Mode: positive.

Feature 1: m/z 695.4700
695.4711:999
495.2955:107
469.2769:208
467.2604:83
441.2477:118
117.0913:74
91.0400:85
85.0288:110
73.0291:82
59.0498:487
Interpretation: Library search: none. No formula scored well. Fragments with one fitting formula: 117.0913 C6H13O2+, 85.0288 C4H5O2+, 73.0291 C3H5O2+, 59.0498 C3H7O+. tR 675 s.

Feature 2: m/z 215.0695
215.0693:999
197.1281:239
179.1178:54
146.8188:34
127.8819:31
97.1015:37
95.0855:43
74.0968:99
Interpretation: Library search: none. No formula scored well. Fragments with one fitting formula: 95.0855 C7H11+, 74.0968 C4H12N+. tR 723 s.

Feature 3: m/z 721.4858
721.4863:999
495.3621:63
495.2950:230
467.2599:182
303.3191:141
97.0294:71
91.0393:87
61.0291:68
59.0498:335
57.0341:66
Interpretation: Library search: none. No formula scored well. Fragments with one fitting formula: 91.0393 C3H7O3+, 61.0291 C2H5O2+, 59.0498 C3H7O+, 57.0341 C3H5O+. tR 711 s.

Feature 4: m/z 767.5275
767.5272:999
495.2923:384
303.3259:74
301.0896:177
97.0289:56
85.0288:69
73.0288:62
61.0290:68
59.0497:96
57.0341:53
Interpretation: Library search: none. No formula scored well. Fragments with one fitting formula: 97.0289 C5H5O2+, 85.0288 C4H5O2+, 73.0288 C3H5O2+, 61.0290 C2H5O2+, 59.0497 C3H7O+, 57.0341 C3H5O+. tR 714 s.

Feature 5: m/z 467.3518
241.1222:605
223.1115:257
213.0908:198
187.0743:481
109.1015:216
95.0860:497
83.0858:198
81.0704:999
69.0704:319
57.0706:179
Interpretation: C31H47O3+; most likely C31H46O3 as [M+H]+. No structure assigned. Class: Prenol lipids. tR 674 s.
Peak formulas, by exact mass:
- 241.1222: C16H17O2+
- 223.1115: C16H15O+
- 213.0908: C14H13O2+
- 109.1015: C8H13+
- 95.0860: C7H11+
- 83.0858: C6H11+
- 81.0704: C6H9+
- 69.0704: C5H9+
- 57.0706: C4H9+
Chance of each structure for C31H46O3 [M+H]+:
- Phytonadione epoxide, (E,2S,3R)-, CC(=CCC12OC1(C)C(=O)c1ccccc1C2=O)CCCC(C)CCCC(C)CCCC(C)C, p=0.18
- omega-hydroxyphylloquinone, CC(=CCC1=C(C)C(=O)c2ccccc2C1=O)CCCC(C)CCCC(C)CCCC(C)CO, p=0.09
- CC(=CCC1=C(C)C(=O)c2ccccc2C1=O)CC(O)CC(C)CCCC(C)CCCC(C)C, p=0.06
- not listed, p=0.67

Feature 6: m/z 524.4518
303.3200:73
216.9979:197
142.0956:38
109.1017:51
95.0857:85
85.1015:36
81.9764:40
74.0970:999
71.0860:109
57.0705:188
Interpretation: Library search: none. No formula scored well. Fragments with one fitting formula: 109.1017 C8H13+, 95.0857 C7H11+, 74.0970 C4H12N+, 71.0860 C5H11+, 57.0705 C4H9+. tR 728 s.

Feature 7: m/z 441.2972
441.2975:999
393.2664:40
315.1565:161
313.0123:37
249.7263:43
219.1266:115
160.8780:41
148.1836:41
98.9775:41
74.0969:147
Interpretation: Tentative composition C26H42NaO4+. tR 705 s.

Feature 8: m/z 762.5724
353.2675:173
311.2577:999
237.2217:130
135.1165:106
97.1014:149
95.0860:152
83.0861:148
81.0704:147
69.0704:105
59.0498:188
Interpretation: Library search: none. No formula scored well. Fragments with one fitting formula: 97.1014 C7H13+, 95.0860 C7H11+, 83.0861 C6H11+, 81.0704 C6H9+, 69.0704 C5H9+, 59.0498 C3H7O+. tR 712 s.

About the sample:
MS platform: Q Exactive HF
Study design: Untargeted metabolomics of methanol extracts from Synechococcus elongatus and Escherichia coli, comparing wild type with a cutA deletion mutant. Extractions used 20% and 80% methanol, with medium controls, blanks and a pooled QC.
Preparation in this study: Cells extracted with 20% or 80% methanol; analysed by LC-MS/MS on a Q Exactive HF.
Run type: medium control
Medium: BG11
Extract: 80% methanol
Data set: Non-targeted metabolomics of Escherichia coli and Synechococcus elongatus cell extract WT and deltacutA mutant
